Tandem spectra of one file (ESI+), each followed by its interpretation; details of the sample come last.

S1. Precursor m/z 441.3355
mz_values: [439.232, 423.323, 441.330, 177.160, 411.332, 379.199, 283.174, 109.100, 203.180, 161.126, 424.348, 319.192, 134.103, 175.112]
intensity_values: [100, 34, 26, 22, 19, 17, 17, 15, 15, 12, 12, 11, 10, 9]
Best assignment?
Best ion formula, uncertain: C29H45O3+. Some main peaks are unassigned, so the spectrum may be mixed. Retention time: 5.8 min.

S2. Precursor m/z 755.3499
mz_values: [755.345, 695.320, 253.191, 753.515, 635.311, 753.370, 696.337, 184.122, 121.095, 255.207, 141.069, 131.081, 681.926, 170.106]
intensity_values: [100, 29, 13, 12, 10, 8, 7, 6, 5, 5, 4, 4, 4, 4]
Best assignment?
Low-mass fragments fit 131.081 C5H11N2O2+. Retention time: 5.9 min.

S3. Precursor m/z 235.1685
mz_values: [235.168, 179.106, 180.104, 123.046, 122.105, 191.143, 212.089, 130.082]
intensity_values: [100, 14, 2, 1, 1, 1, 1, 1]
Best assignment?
Ion C15H23O2+, likely [M+H]+ of C15H22O2; structure open. This scan alone may not settle the call. Retention time: 5.9 min.
Fragment ions: 235.168 precursor | 191.143 C13H19O+ (loss of C2H4O) | 179.106 C11H15O2+ (loss of C4H8)

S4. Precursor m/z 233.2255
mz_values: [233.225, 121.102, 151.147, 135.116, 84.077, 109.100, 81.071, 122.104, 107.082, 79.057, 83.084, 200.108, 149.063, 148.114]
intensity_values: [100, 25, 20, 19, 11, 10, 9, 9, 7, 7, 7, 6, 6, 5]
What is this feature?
Best ion formula, uncertain: C17H29+. Retention time: 5.8 min.

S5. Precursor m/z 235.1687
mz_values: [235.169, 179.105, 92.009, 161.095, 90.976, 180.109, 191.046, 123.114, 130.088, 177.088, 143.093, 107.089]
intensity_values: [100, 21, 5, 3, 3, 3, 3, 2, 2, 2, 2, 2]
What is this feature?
Ion formula C15H23O2+; adduct and structure open. Retention time: 5.8 min.

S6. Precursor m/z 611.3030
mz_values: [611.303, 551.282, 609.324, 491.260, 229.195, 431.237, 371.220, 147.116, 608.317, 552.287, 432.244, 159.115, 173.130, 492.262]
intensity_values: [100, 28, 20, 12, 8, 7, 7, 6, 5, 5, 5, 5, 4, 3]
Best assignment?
Best ion formula, uncertain: C29H48NaO12+. This scan alone may not settle the call. Retention time: 5.9 min.
Fragment ions: 611.303 precursor | 551.282 C27H44NaO10+ (loss of C2H4O2) | 431.237 C23H36NaO6+ | 371.220 C21H32NaO4+ | 229.195 C17H25+ | 147.116 C11H15+

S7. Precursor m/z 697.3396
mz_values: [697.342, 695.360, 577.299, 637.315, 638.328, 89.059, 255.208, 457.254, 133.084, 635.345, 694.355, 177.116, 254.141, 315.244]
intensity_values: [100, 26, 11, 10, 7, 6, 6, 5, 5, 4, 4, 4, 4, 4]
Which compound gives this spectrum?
Best ion formula, uncertain: C33H54NaO14+. This scan alone may not settle the call. Retention time: 6.0 min.

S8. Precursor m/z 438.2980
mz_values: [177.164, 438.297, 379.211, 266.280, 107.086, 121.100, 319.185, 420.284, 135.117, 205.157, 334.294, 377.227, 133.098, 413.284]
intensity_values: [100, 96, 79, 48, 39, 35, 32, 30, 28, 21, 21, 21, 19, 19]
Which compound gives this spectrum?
Ion formula C21H45NO6P+; adduct and structure open. This scan alone may not settle the call. Retention time: 5.9 min.

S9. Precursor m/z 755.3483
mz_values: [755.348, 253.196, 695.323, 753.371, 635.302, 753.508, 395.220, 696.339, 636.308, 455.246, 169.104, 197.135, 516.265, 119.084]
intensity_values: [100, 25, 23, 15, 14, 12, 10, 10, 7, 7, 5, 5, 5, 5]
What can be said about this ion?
Precursor loses C2H4O2 to 695.323. Retention time: 5.9 min.

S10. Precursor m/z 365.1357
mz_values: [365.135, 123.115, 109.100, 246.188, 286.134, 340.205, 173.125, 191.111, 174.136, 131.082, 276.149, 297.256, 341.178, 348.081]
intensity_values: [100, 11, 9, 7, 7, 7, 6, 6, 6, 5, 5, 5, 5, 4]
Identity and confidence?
Best ion formula, uncertain: C20H22NaO5+. Another ion of the same compound would help confirm this. Retention time: 6.0 min.

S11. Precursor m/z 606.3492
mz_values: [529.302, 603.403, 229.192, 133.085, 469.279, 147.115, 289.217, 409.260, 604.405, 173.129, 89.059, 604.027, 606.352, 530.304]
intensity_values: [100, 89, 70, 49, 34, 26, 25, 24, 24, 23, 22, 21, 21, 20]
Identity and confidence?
Best ion formula, uncertain: C29H52NO12+. This scan alone may not settle the call. Retention time: 6.0 min.

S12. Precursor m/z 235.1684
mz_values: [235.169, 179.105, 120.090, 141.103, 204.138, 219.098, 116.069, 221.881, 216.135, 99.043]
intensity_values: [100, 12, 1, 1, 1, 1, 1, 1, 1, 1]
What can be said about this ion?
Best ion formula, uncertain: C15H23O2+. Retention time: 5.8 min.
Fragment ions: 235.169 precursor | 179.105 C11H15O2+ (loss of C4H8)

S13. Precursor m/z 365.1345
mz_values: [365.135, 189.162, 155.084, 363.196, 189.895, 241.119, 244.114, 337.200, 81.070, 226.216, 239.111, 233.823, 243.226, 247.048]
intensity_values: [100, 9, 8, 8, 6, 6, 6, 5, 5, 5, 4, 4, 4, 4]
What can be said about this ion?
Best ion formula, uncertain: C20H22NaO5+. Another ion of the same compound would help confirm this. Retention time: 6.1 min.

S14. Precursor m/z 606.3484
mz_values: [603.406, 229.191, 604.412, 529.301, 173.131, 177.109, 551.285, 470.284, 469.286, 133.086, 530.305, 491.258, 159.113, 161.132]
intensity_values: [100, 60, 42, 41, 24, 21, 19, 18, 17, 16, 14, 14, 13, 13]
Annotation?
Best ion formula, uncertain: C29H52NO12+. This scan alone may not settle the call. Some main peaks are unassigned, so the spectrum may be mixed. Retention time: 5.9 min.

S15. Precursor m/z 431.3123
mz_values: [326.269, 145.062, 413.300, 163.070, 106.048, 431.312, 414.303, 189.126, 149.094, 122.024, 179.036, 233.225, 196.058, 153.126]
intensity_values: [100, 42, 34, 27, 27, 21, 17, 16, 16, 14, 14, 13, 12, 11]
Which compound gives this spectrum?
Precursor loses H2O to 413.300. Retention time: 5.8 min.

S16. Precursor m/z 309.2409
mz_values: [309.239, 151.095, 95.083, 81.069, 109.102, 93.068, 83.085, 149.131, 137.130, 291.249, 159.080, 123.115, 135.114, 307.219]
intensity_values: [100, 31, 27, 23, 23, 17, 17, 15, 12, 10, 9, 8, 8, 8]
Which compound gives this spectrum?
Low-mass fragments fit 109.102 C8H13+, 83.085 C6H11+, 81.069 C6H9+. Retention time: 5.8 min.

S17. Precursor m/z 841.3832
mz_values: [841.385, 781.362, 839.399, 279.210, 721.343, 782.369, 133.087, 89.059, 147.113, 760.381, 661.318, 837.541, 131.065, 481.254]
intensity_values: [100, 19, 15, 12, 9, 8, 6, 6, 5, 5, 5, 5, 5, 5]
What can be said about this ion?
Best ion formula, uncertain: C41H54N8NaO10+. This scan alone may not settle the call. Retention time: 6.0 min.
Fragment ions: 841.385 precursor | 781.362 C39H50N8NaO8+ (loss of C2H4O2) | 279.210 C21H27+ | 147.113 C6H15N2O2+

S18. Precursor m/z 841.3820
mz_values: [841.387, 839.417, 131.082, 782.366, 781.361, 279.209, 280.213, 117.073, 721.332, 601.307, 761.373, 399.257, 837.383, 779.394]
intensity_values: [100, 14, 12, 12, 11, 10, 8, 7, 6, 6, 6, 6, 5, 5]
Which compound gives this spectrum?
Best ion formula, uncertain: C41H54N8NaO10+. This scan alone may not settle the call. Retention time: 6.0 min.
Fragment ions: 841.387 precursor | 782.366 C39H51N8NaO8+• | 781.361 C39H50N8NaO8+ (loss of C2H4O2)

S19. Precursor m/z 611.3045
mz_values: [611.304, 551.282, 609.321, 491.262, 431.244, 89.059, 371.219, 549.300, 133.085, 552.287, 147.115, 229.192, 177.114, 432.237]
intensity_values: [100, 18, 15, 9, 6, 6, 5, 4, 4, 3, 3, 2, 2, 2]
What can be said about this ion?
Best ion formula, uncertain: C29H48NaO12+. This scan alone may not settle the call. Retention time: 6.0 min.
Fragment ions: 611.304 precursor | 551.282 C27H44NaO10+ (loss of C2H4O2) | 549.300 C28H46NaO9+ (loss of CH2O3) | 371.219 C21H32NaO4+ | 133.085 C6H13O3+ | 89.059 C4H9O2+

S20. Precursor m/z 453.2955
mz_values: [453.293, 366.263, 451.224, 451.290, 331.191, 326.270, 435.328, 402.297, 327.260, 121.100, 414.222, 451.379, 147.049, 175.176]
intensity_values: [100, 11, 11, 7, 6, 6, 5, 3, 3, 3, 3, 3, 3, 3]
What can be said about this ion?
Not annotated. Retention time: 5.8 min.

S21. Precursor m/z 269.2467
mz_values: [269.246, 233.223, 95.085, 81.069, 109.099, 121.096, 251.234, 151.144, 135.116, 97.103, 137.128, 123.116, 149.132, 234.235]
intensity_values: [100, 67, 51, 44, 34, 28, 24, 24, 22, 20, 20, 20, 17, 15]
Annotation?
Best ion formula, uncertain: C17H33O2+. This scan alone may not settle the call. Retention time: 5.8 min.

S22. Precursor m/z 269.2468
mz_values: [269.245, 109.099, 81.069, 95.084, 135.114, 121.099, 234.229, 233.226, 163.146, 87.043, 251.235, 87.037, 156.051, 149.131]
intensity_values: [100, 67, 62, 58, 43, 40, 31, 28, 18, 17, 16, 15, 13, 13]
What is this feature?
Ion formula C17H33O2+; adduct and structure open. This scan alone may not settle the call. Some main peaks are unassigned, so the spectrum may be mixed. Retention time: 5.8 min.

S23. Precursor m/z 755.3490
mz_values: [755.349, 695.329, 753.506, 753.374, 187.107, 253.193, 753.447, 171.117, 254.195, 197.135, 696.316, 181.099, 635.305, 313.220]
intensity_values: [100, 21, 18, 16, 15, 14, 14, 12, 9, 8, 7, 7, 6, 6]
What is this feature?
Precursor loses C2H4O2 to 695.329. Low-mass fragments fit 171.117 C13H15+. Retention time: 5.9 min.

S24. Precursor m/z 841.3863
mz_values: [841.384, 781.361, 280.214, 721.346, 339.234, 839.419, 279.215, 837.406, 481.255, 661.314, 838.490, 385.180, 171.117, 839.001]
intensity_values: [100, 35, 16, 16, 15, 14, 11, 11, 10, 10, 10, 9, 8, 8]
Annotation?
Best ion formula, uncertain: C41H54N8NaO10+. This scan alone may not settle the call. Retention time: 6.0 min.
Fragment ions: 841.384 precursor | 781.361 C39H50N8NaO8+ (loss of C2H4O2) | 280.214 C14H26N5O+ | 171.117 C13H15+

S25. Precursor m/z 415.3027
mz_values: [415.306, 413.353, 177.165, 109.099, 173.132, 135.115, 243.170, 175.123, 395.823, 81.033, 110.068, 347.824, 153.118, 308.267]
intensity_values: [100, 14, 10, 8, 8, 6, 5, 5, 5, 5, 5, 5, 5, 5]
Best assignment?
Low-mass fragments fit 173.132 C13H17+. Retention time: 5.9 min.

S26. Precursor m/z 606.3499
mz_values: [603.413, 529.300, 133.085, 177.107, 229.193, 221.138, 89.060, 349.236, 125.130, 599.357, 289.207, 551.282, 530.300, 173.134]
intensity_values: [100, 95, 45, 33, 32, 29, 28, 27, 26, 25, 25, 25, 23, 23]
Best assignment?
Best ion formula, uncertain: C29H52NO12+. This scan alone may not settle the call. Retention time: 6.0 min.

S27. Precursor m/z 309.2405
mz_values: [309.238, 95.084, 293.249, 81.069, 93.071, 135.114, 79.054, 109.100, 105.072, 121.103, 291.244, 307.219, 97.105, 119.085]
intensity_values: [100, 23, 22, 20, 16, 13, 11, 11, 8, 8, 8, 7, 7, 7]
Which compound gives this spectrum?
Low-mass fragments fit 119.085 C9H11+, 79.054 C6H7+. Retention time: 5.8 min.

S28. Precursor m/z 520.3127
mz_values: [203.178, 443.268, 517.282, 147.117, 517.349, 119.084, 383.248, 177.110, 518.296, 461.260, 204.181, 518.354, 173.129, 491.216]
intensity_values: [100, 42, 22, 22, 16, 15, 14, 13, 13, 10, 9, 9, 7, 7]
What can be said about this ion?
Ion formula C25H46NO10+; adduct and structure open. This scan alone may not settle the call. Retention time: 6.0 min.

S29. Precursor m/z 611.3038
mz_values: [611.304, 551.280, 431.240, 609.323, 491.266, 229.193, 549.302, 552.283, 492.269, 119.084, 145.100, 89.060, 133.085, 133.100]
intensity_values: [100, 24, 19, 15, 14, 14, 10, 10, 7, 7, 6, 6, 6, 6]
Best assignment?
Best ion formula, uncertain: C29H48NaO12+. This scan alone may not settle the call. Retention time: 5.9 min.
Fragment ions: 611.304 precursor | 551.280 C27H44NaO10+ (loss of C2H4O2) | 549.302 C28H46NaO9+ (loss of CH2O3) | 431.240 C23H36NaO6+ | 145.100 C11H13+ | 133.100 C10H13+ | 133.085 C6H13O3+ | 119.084 C9H11+ | 89.060 C4H9O2+

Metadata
Organism: Homo sapiens
MS platform: maXis
Study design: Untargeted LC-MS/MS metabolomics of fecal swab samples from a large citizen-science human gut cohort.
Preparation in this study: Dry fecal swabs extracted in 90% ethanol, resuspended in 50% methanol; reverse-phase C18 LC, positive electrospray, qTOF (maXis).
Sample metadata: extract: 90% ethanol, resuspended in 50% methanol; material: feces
Project: AmericanGut3K dataset
Keywords: Fecal
